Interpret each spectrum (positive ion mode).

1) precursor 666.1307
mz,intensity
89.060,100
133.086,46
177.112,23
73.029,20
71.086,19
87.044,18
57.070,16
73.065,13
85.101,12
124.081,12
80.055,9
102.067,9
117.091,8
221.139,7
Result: Candidate ion formulas, none certain: C28H28NO18+ (83% of fragment height). If C28H28NO18+: fragments: 177.112 C8H17O4+, 133.086 C6H13O3+, 117.091 C6H13O2+, 89.060 C4H9O2+, 87.044 C4H7O2+, 85.101 C6H13+, 73.065 C4H9O+, 73.029 C3H5O2+, 71.086 C5H11+, 57.070 C4H9+. Observed at 511 s.

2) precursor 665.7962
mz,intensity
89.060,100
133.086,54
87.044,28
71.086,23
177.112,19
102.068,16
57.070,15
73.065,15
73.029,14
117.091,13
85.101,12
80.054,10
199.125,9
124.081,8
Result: Low-mass fragments fit 133.086 C6H13O3+, 117.091 C6H13O2+, 89.060 C4H9O2+, 87.044 C4H7O2+, 85.101 C6H13+, 73.065 C4H9O+, 73.029 C3H5O2+, 71.086 C5H11+, 57.070 C4H9+. Often a marker: 133.086 (polyethylene glycol unit), 89.060 (polyethylene glycol unit); isomers are possible. Observed at 512 s.

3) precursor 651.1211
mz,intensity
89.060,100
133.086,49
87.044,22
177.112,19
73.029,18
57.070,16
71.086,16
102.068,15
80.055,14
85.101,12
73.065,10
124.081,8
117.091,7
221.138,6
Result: Low-mass fragments fit 133.086 C6H13O3+, 117.091 C6H13O2+, 89.060 C4H9O2+, 87.044 C4H7O2+, 85.101 C6H13+, 73.065 C4H9O+, 73.029 C3H5O2+, 71.086 C5H11+, 57.070 C4H9+. Often a marker: 133.086 (polyethylene glycol unit), 89.060 (polyethylene glycol unit); isomers are possible. Candidate ion formulas, none certain: C28H27O18+ (86% of fragment height). Observed at 512 s.

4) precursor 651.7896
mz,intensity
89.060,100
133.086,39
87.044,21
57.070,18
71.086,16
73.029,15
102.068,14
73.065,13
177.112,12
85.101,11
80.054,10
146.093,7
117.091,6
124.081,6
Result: Low-mass fragments fit 133.086 C6H13O3+, 117.091 C6H13O2+, 89.060 C4H9O2+, 87.044 C4H7O2+, 85.101 C6H13+, 73.065 C4H9O+, 73.029 C3H5O2+, 71.086 C5H11+, 57.070 C4H9+. Often a marker: 133.086 (polyethylene glycol unit), 89.060 (polyethylene glycol unit); isomers are possible. Observed at 512 s.

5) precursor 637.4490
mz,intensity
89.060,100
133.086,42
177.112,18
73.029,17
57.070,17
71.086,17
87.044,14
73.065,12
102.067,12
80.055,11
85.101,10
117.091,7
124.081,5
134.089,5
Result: Low-mass fragments fit 133.086 C6H13O3+, 117.091 C6H13O2+, 89.060 C4H9O2+, 87.044 C4H7O2+, 85.101 C6H13+, 73.065 C4H9O+, 73.029 C3H5O2+, 71.086 C5H11+, 57.070 C4H9+. Often a marker: 133.086 (polyethylene glycol unit), 89.060 (polyethylene glycol unit); isomers are possible. Observed at 513 s.

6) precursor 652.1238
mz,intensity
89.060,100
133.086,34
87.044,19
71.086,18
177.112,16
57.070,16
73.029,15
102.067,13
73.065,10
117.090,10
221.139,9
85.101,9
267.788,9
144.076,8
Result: Low-mass fragments fit 144.076 C5H10N3O2+, 133.086 C6H13O3+, 89.060 C4H9O2+, 87.044 C4H7O2+, 85.101 C6H13+, 73.065 C4H9O+, 73.029 C3H5O2+, 71.086 C5H11+, 57.070 C4H9+. Often a marker: 133.086 (polyethylene glycol unit), 89.060 (polyethylene glycol unit); isomers are possible. Observed at 513 s.

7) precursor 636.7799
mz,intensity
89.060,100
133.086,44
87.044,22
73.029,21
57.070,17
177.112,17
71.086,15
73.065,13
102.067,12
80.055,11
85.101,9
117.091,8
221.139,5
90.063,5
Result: Low-mass fragments fit 133.086 C6H13O3+, 117.091 C6H13O2+, 89.060 C4H9O2+, 87.044 C4H7O2+, 85.101 C6H13+, 73.065 C4H9O+, 73.029 C3H5O2+, 71.086 C5H11+, 57.070 C4H9+. Often a marker: 133.086 (polyethylene glycol unit), 89.060 (polyethylene glycol unit); isomers are possible. Observed at 513 s.

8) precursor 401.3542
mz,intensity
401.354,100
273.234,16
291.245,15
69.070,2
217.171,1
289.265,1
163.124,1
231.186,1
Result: Low-mass fragments fit 69.070 C5H9+. Candidate ion formulas, none certain: C24H50O2P+ (94% of fragment height). Observed at 514 s.

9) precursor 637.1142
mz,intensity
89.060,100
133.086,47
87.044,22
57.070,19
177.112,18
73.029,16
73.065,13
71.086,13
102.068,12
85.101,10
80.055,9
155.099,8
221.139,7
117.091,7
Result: Low-mass fragments fit 133.086 C6H13O3+, 117.091 C6H13O2+, 89.060 C4H9O2+, 87.044 C4H7O2+, 85.101 C6H13+, 73.065 C4H9O+, 73.029 C3H5O2+, 71.086 C5H11+, 57.070 C4H9+. Often a marker: 133.086 (polyethylene glycol unit), 89.060 (polyethylene glycol unit); isomers are possible. Observed at 514 s.

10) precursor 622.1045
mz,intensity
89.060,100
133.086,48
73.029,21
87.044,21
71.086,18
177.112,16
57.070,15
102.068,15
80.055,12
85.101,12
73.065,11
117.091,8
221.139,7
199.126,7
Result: Low-mass fragments fit 133.086 C6H13O3+, 117.091 C6H13O2+, 89.060 C4H9O2+, 87.044 C4H7O2+, 85.101 C6H13+, 73.065 C4H9O+, 73.029 C3H5O2+, 71.086 C5H11+, 57.070 C4H9+. Often a marker: 133.086 (polyethylene glycol unit), 89.060 (polyethylene glycol unit); isomers are possible. Observed at 514 s.

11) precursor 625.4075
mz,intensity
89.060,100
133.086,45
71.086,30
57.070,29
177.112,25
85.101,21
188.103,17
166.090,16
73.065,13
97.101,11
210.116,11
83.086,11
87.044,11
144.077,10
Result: Low-mass fragments fit 144.077 C5H10N3O2+, 133.086 C6H13O3+, 97.101 C7H13+, 89.060 C4H9O2+, 87.044 C4H7O2+, 85.101 C6H13+, 83.086 C6H11+, 73.065 C4H9O+, 71.086 C5H11+, 57.070 C4H9+. Often a marker: 133.086 (polyethylene glycol unit), 89.060 (polyethylene glycol unit); isomers are possible. Observed at 515 s.

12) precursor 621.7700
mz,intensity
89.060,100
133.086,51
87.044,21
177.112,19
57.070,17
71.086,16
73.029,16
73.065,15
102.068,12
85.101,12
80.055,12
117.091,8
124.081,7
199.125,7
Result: Low-mass fragments fit 133.086 C6H13O3+, 117.091 C6H13O2+, 89.060 C4H9O2+, 87.044 C4H7O2+, 85.101 C6H13+, 73.065 C4H9O+, 73.029 C3H5O2+, 71.086 C5H11+, 57.070 C4H9+. Often a marker: 133.086 (polyethylene glycol unit), 89.060 (polyethylene glycol unit); isomers are possible. Observed at 515 s.

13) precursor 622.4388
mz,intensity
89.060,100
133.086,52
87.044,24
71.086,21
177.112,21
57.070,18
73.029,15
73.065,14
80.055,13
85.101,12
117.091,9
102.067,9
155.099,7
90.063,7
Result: Low-mass fragments fit 133.086 C6H13O3+, 117.091 C6H13O2+, 89.060 C4H9O2+, 87.044 C4H7O2+, 85.101 C6H13+, 73.065 C4H9O+, 73.029 C3H5O2+, 71.086 C5H11+, 57.070 C4H9+. Often a marker: 133.086 (polyethylene glycol unit), 89.060 (polyethylene glycol unit); isomers are possible. Observed at 515 s.

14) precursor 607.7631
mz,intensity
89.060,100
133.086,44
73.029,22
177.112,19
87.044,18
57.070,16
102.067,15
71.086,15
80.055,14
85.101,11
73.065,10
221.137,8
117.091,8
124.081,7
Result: Low-mass fragments fit 133.086 C6H13O3+, 117.091 C6H13O2+, 89.060 C4H9O2+, 87.044 C4H7O2+, 85.101 C6H13+, 73.065 C4H9O+, 73.029 C3H5O2+, 71.086 C5H11+, 57.070 C4H9+. Often a marker: 133.086 (polyethylene glycol unit), 89.060 (polyethylene glycol unit); isomers are possible. Observed at 516 s.

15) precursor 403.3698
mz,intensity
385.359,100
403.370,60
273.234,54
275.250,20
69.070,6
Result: C24H52O2P+; most likely C24H51O2P as [M+H]+. No structure assigned. Observed at 517 s.
Chance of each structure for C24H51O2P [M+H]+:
- 8-dioctylphosphoryloctan-1-ol, CCCCCCCCP(=O)(CCCCCCCC)CCCCCCCCO (0.10)
- CCCCCCCCP(=O)(CCCCCCCC)CC(O)CCCCCC (in silico) (0.03)
- something else (0.87)

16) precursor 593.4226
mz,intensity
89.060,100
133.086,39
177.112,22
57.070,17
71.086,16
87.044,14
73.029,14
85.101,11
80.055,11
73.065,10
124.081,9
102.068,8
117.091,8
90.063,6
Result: Low-mass fragments fit 133.086 C6H13O3+, 117.091 C6H13O2+, 89.060 C4H9O2+, 87.044 C4H7O2+, 85.101 C6H13+, 73.065 C4H9O+, 73.029 C3H5O2+, 71.086 C5H11+, 57.070 C4H9+. Often a marker: 133.086 (polyethylene glycol unit), 89.060 (polyethylene glycol unit); isomers are possible. Observed at 518 s.

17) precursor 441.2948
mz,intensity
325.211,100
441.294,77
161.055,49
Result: Candidate ion formulas, none certain: C25H46O2PS+ (85% of fragment height). Observed at 519 s.

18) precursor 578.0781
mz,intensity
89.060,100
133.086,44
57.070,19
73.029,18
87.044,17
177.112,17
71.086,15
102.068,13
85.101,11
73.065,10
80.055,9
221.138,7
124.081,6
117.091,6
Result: Low-mass fragments fit 133.086 C6H13O3+, 117.091 C6H13O2+, 89.060 C4H9O2+, 87.044 C4H7O2+, 85.101 C6H13+, 73.065 C4H9O+, 73.029 C3H5O2+, 71.086 C5H11+, 57.070 C4H9+. Often a marker: 133.086 (polyethylene glycol unit), 89.060 (polyethylene glycol unit); isomers are possible. Candidate ion formulas, none certain: C16H26N3O16P2+ (89% of fragment height). Observed at 519 s.

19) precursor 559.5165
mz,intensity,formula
559.517,100,precursor
89.060,38,
133.086,14,
57.070,9,C4H9+
71.086,9,C5H11+
177.113,6,
73.029,6,C3H5O2+
85.101,5,C6H13+
108.091,4,
73.065,4,C4H9O+
168.790,4,
60.064,3,
52.987,3,
Result: [M+Na]+ of C34H68N2O2; a weak lead is N-[2-(hexadecanoylamino)ethyl]hexadecanamide, CCCCCCCCCCCCCCCC(=O)NCCNC(=O)CCCCCCCCCCCCCCC or something close to it. This ion alone may not settle the call. Observed at 520 s.

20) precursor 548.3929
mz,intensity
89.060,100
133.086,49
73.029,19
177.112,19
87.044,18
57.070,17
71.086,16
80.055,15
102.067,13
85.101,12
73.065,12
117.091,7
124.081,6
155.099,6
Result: Low-mass fragments fit 133.086 C6H13O3+, 117.091 C6H13O2+, 89.060 C4H9O2+, 87.044 C4H7O2+, 85.101 C6H13+, 73.065 C4H9O+, 73.029 C3H5O2+, 71.086 C5H11+, 57.070 C4H9+. Often a marker: 133.086 (polyethylene glycol unit), 89.060 (polyethylene glycol unit); isomers are possible. Observed at 521 s.

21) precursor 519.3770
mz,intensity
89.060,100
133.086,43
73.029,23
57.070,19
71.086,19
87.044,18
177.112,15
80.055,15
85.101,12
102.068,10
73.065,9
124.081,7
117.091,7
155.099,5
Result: Low-mass fragments fit 133.086 C6H13O3+, 117.091 C6H13O2+, 89.060 C4H9O2+, 87.044 C4H7O2+, 85.101 C6H13+, 73.065 C4H9O+, 73.029 C3H5O2+, 71.086 C5H11+, 57.070 C4H9+. Often a marker: 133.086 (polyethylene glycol unit), 89.060 (polyethylene glycol unit); isomers are possible. Observed at 523 s.

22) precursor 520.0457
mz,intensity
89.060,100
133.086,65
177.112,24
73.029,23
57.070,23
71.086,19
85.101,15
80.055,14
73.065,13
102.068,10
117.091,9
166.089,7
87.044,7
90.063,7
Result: Low-mass fragments fit 133.086 C6H13O3+, 117.091 C6H13O2+, 89.060 C4H9O2+, 87.044 C4H7O2+, 85.101 C6H13+, 73.065 C4H9O+, 73.029 C3H5O2+, 71.086 C5H11+, 57.070 C4H9+. Often a marker: 133.086 (polyethylene glycol unit), 89.060 (polyethylene glycol unit); isomers are possible. Candidate ion formulas, none certain: C24H19KNO8S+ (76% of fragment height). Observed at 525 s.

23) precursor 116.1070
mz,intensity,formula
74.097,100,C4H12N+ (loss of C2H2O)
116.107,93,precursor
50.003,4,
Result: Ion formula C6H14NO+; adduct and structure open. Likely class: Carboxylic acids and derivatives. A better scan would help confirm this. Observed at 617 s.

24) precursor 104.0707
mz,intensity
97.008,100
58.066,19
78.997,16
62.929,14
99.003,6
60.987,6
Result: C4H10NO2+; most likely C4H9NO2 as [M+H]+. No structure assigned. Much of the strong signal is not assigned to this ion. Observed at 730 s.

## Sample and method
Source given for the study: environmental samples
Mass spectrometer: Q Exactive
Study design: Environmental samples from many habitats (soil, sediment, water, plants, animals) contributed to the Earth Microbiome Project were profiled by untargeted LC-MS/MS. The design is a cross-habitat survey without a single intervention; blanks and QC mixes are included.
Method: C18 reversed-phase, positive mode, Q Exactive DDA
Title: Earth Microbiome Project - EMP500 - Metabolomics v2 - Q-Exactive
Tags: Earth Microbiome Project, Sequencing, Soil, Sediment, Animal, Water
